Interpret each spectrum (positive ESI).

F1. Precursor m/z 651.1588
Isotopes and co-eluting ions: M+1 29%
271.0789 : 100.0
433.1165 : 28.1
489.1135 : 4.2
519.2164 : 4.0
Best ion formula, uncertain: C29H31O17+. A better scan would help confirm this. Retention time: 46.5 min. CE 35.

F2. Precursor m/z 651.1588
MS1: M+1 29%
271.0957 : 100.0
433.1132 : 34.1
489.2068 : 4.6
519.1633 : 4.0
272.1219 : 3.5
Best ion formula, uncertain: C29H31O17+. A better scan would help confirm this. Retention time: 46.6 min. CE 35.
Structure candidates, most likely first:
  O=C(O)CC(=O)OCC1OC(Oc2cc3c(O)cc(O)cc3[o+]c2-c2ccc(O)cc2)C(OC2OCC(O)C(O)C2O)C(O)C1O as [M]+, p=0.10
  Malonylapiin, O=C(O)CC(=O)OCC1OC(Oc2cc(O)c3c(=O)cc(-c4ccc(O)cc4)oc3c2)C(OC2OCC(O)(CO)C2O)C(O)C1O as [M+H]+, p=0.04
  something else, p=0.86
Peak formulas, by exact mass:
  271.0957: C16H15O4+
  433.1132: C21H21O10+

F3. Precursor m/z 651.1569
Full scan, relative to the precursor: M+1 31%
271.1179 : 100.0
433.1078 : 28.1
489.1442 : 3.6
Best ion formula, uncertain: C29H31O17+. A better scan would help confirm this. Retention time: 46.6 min. CE 35.
Structure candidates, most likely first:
  O=C(O)CC(=O)OCC1OC(Oc2cc3c(O)cc(O)cc3[o+]c2-c2ccc(O)cc2)C(OC2OCC(O)C(O)C2O)C(O)C1O as [M]+, p=0.11
  Malonylapiin, O=C(O)CC(=O)OCC1OC(Oc2cc(O)c3c(=O)cc(-c4ccc(O)cc4)oc3c2)C(OC2OCC(O)(CO)C2O)C(O)C1O as [M+H]+, p=0.04
  something else, p=0.85
Peak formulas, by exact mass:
  271.1179: C13H19O6+

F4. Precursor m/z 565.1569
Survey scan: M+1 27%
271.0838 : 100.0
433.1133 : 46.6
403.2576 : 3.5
Best ion formula, uncertain: C26H29O14+. A better scan would help confirm this. Retention time: 46.6 min. CE 35.

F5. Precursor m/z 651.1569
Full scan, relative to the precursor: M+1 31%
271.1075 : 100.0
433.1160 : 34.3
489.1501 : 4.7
Best ion formula, uncertain: C29H31O17+. A better scan would help confirm this. Some main peaks are unassigned, so the spectrum may be mixed. Retention time: 46.6 min. CE 35.

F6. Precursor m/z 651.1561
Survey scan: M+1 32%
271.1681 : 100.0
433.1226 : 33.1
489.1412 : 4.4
Best ion formula, uncertain: C29H31O17+. A better scan would help confirm this. Retention time: 46.6 min. CE 35.
Structure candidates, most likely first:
  O=C(O)CC(=O)OCC1OC(Oc2cc3c(O)cc(O)cc3[o+]c2-c2ccc(O)cc2)C(OC2OCC(O)C(O)C2O)C(O)C1O as [M]+, p=0.11
  Malonylapiin, O=C(O)CC(=O)OCC1OC(Oc2cc(O)c3c(=O)cc(-c4ccc(O)cc4)oc3c2)C(OC2OCC(O)(CO)C2O)C(O)C1O as [M+H]+, p=0.04
  something else, p=0.85
Peak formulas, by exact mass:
  271.1681: C18H23O2+
  489.1412: C24H25O11+

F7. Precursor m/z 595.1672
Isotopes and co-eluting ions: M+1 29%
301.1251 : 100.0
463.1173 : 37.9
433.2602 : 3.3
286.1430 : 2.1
The ion is C27H31O15+. A better scan would help confirm this. Retention time: 46.6 min. CE 35.

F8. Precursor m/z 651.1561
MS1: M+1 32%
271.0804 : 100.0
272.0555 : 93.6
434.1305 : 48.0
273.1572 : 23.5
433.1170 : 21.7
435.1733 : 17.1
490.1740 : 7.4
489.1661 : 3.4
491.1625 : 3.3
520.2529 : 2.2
Best ion formula, uncertain: C29H31O17+. A better scan would help confirm this. Retention time: 46.6 min. CE 35.

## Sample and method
Listed for the study as a whole: Petroselinum crispum, blank sample
Instrument: LTQ-FT (Thermo Fisher Scientific)
Sample: tissue: root; treatment: cultivation shelf grown; organism: Petroselinum crispum; cultivar: Paramount
Data set: LC-MS analysis of parsley
Accession: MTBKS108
